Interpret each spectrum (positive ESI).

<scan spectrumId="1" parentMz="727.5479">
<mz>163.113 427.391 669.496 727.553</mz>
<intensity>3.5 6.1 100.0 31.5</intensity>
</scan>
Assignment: Tentative formulas, best first: C40H75N2O9+, score 0.08. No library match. Retention time: 488 s.

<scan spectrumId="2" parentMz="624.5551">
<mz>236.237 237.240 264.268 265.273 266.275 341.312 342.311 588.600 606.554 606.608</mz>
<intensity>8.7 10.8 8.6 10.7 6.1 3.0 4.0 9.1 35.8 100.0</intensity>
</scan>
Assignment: Ion formula probably C38H74NO5+. Much of the strong signal is not assigned to this ion. Retention time: 515 s.

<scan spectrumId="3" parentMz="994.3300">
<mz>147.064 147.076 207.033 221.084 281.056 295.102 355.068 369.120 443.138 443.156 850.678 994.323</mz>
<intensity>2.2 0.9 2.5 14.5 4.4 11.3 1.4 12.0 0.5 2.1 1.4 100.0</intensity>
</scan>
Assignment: Likely siloxane background ion. Retention time: 598 s.

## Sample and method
Source: Homo sapiens
Method: positive mode QTOF
Clinical group: bipolar disorder (type I)
Material: fasted plasma
Data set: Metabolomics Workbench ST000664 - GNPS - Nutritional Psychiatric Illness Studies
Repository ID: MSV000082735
